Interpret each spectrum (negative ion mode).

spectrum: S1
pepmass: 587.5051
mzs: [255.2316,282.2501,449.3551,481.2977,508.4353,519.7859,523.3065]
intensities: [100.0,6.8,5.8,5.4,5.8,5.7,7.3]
assignment: ["C16H31O2-",null,null,null,null,null,null]
Call: Ion formula probably C38H67O4-. This scan alone may not settle the call. RT 171 s. CE 35.
Ranked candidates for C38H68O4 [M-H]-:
  9-hexadecanoyloxydocosa-10,13,16-trienoic acid, CCCCCC=CCC=CCC=CC(CCCCCCCC(=O)O)OC(=O)CCCCCCCCCCCCCCC (0.18)
  something else (0.82)

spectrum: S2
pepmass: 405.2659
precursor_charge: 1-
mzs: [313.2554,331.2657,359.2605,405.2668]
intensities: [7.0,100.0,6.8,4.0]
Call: Precursor loses C2H2O3 to 331.2657. Ranked ion formulas (unconfirmed): C24H37O5- (83% of fragment height); C21H41O5S- (100% of fragment height). Under C24H37O5-: assigned ions: 359.2605 C23H35O3-, 331.2657 C22H35O2-, 313.2554 C22H33O-. RT 173 s. CE 35.

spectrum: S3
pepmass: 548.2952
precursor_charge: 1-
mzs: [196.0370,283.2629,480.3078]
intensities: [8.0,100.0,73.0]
assignment: [null,"C18H35O2-",null]
Call: A weak lead: LPE 18:0, C23H48NO7P, [M-H+HCOONa]-. This ion alone may not settle the call. RT 170 s. CE 35.

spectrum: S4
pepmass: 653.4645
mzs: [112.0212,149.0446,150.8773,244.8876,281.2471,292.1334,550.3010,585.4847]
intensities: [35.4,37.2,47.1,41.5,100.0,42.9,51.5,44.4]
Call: Composition C37H65O9-; not identified further. This scan alone may not settle the call. Much of the strong signal is not assigned to this ion. RT 179 s. CE 35.

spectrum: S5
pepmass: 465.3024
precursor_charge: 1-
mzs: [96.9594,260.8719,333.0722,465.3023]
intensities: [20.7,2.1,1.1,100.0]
assignment: ["HO4S-",null,null,"precursor"]
Call: [M-H]- of C27H46O4S; a weak lead is cholesterol sulfate, CC(C)CCCC(C)C1CCC2C3CC=C4CC(OS(=O)(=O)O)CCC4(C)C3CCC12C or something close to it. Class: Steroids and steroid derivatives. RT 169 s. CE 35.
Ranked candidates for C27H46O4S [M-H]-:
  cholesterol sulfate, CC(C)CCCC(C)C1CCC2C3CC=C4CC(OS(=O)(=O)O)CCC4(C)C3CCC12C (0.47)
  CC(CCC(C)(C)C)C1CCC2C3CC=C4CC(OS(=O)(=O)O)CCC4(C)C3CCC12C (0.08)
  CC(C)CCCC(C)C1CC2C3CC=C4CC(OS(=O)(=O)O)CCC4(C)C3CCC2(C)C1 (0.06)
  CC(C)CCCC(C)C1CCC2C3CC=C4CCCC(OS(=O)(=O)O)C4(C)C3CCC12C (0.05)
  CCCCCCCCC1CCC2C3CC=C4CC(OS(=O)(=O)O)CCC4(C)C3CCC12C (0.03)
  something else (0.31)

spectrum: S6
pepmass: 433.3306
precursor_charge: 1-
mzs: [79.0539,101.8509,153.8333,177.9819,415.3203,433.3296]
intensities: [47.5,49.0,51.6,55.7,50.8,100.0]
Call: Ion formula probably C27H45O4-. This scan alone may not settle the call. RT 161 s. CE 35.

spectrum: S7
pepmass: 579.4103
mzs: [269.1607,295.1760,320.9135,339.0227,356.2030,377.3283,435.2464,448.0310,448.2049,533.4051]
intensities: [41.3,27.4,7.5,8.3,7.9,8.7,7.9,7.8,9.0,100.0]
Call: Precursor loses CH2O2 to 533.4051. Ranked ion formulas (unconfirmed): C30H59O10- (66% of fragment height). Under C30H59O10-: fragments: 533.4051 C29H57O8-, 377.3283 C21H45O5-, 295.1760 C13H27O7-, 269.1607 C11H25O7-. RT 173 s. CE 35.

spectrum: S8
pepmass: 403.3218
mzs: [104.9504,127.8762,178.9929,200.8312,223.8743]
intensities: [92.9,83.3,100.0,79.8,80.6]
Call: Ion formula probably C26H43O3-. This ion alone may not settle the call. Much of the strong signal is not assigned to this ion. The spectrum may be mixed. RT 166 s. CE 35.

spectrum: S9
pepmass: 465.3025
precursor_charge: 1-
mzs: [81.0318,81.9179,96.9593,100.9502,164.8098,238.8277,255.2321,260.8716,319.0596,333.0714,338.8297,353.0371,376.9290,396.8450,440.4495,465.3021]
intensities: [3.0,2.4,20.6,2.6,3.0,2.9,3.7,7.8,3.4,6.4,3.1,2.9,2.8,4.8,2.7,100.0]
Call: Ion formula probably C27H45O4S-. RT 166 s. CE 35.

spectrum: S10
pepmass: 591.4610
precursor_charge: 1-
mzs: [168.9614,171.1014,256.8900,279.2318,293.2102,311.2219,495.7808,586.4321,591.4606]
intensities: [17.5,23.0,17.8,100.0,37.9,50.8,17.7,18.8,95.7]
assignment: [null,"C9H15O3-",null,"C18H31O2-","C18H29O3-","C18H31O4-",null,null,"precursor"]
Call: Ion formula probably C36H63O6-. RT 165 s. CE 35.

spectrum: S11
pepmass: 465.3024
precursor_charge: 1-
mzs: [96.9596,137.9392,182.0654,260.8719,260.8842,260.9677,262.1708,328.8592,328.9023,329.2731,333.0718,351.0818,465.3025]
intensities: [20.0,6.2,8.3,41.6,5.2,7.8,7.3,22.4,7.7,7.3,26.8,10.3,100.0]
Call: Ion formula probably C27H45O4S-. This scan alone may not settle the call. RT 176 s. CE 35.

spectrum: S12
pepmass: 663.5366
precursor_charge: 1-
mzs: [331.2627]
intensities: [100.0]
assignment: ["C22H35O2-"]
Call: Ion formula probably C44H71O4-. This scan alone may not settle the call. RT 165 s. CE 35.

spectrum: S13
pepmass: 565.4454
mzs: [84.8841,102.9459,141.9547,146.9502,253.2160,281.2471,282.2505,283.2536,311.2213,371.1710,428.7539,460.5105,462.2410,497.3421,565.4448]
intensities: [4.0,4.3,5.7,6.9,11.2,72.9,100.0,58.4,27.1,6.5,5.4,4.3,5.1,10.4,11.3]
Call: Ion formula probably C34H61O6-. This scan alone may not settle the call. Much of the strong signal is not assigned to this ion. The spectrum may be mixed. RT 177 s. CE 35.

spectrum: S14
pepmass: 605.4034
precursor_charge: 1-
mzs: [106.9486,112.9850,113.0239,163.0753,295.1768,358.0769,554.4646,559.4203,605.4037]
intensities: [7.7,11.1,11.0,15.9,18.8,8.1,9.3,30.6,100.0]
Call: Ion formula probably C35H57O8-. This scan alone may not settle the call. RT 179 s. CE 35.

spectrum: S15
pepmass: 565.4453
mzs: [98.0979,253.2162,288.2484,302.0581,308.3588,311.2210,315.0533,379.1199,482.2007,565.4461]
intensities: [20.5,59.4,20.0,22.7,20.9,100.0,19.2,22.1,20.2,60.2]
assignment: [null,"C16H29O2-",null,null,null,"C18H31O4-",null,null,null,"precursor"]
Call: Likely formula C34H62O6 ([M-H]-, ion C34H61O6-). Class: Fatty Acyls. This scan alone may not settle the call. RT 163 s. CE 35.

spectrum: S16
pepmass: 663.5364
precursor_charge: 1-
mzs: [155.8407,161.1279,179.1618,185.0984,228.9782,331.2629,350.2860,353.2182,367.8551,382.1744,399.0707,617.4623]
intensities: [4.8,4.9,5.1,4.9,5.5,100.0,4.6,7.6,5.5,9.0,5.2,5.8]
assignment: [null,null,null,null,null,"C22H35O2-",null,null,null,null,null,null]
Call: Ion formula probably C44H71O4-. This scan alone may not settle the call. RT 171 s. CE 35.

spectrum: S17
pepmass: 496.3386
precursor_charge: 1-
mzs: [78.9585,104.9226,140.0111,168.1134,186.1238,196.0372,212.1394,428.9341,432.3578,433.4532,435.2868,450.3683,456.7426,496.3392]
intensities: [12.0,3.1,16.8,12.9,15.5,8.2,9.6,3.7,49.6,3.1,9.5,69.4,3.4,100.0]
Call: Likely formula C24H52NO7P ([M-H]-, ion C24H51NO7P-). RT 178 s. CE 35.

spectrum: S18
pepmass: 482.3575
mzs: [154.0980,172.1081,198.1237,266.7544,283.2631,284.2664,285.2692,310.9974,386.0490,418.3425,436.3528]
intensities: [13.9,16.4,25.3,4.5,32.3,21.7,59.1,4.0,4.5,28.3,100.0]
assignment: ["C7H12N3O-","C7H14N3O2-","C9H16N3O2-",null,"C18H35O2-",null,null,null,null,"C25H44N3O2- loss of CH2O2 + H2O","C25H46N3O3- loss of CH2O2"]
Call: Ion formula probably C26H48N3O5-. Class: Carboxylic acids and derivatives. This scan alone may not settle the call. RT 170 s. CE 35.

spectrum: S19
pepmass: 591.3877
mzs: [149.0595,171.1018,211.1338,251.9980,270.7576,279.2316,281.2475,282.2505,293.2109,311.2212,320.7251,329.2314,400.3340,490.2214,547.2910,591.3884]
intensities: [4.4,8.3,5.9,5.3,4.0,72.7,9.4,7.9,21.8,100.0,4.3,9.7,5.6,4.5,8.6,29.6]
assignment: ["C9H9O2-","C9H15O3-","C12H19O3-",null,null,"C18H31O2-","C18H33O2-",null,"C18H29O3-","C18H31O4-",null,"C18H33O5-",null,null,null,"precursor"]
Call: Likely formula C34H56O8 ([M-H]-, ion C34H55O8-). This scan alone may not settle the call. The spectrum may be mixed. RT 175 s. CE 35.

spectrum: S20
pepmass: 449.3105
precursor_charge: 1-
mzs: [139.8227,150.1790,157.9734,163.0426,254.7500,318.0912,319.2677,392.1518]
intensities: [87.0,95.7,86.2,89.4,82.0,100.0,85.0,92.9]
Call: Ion formula probably C27H45O3S-. This ion alone may not settle the call. Much of the strong signal is not assigned to this ion. RT 164 s. CE 35.

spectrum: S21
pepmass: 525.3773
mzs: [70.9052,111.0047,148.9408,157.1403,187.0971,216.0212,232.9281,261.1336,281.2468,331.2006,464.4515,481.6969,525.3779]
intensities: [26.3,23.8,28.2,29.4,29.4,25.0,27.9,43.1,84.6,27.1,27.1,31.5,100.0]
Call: Composition C30H53O7-; not identified further. This scan alone may not settle the call. RT 163 s. CE 35.

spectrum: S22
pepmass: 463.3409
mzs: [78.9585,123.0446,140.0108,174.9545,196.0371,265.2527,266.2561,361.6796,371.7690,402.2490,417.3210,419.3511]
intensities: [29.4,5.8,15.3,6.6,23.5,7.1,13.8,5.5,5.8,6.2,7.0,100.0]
assignment: [null,"C7H7O2-",null,null,null,"C18H33O-",null,null,null,null,null,"C27H47O3- loss of CO2"]
Call: Ion formula probably C28H47O5-. This scan alone may not settle the call. The spectrum may be mixed. RT 162 s. CE 35.

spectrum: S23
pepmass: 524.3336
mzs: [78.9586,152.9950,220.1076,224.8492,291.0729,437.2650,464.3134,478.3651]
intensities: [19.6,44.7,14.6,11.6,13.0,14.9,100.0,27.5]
assignment: ["O3P-","C3H6O5P-",null,null,null,"C21H42O7P- loss of C4H9NO","C23H47NO6P- loss of C2H4O2",null]
Call: A weak lead: LPC O-16:1, C24H50NO6P, [M+HCOO]-. RT 161 s. CE 35.

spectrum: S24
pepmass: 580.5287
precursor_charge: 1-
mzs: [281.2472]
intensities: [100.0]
assignment: ["C18H33O2-"]
Call: Ion formula probably C36H70NO4-. RT 175 s. CE 35.

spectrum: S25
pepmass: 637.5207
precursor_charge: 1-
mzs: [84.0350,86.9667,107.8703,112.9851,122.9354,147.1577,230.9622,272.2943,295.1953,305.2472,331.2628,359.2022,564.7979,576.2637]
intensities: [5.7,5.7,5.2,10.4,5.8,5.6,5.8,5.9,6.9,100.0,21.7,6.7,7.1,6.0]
assignment: [null,null,null,null,null,null,null,null,null,"C20H33O2-","C22H35O2-",null,null,null]
Call: Ion formula probably C42H69O4-. RT 165 s. CE 35.

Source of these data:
Organism: Homo sapiens
Acquired on: Obitrap ID-X Tribrid
Time: 2-10 days (fresh, pre-placement)
Material: tibial bone
Clinical group: deceased body donor
Method: HILIC, negative ESI, metabolomics
Decomposition stage: Fresh
Data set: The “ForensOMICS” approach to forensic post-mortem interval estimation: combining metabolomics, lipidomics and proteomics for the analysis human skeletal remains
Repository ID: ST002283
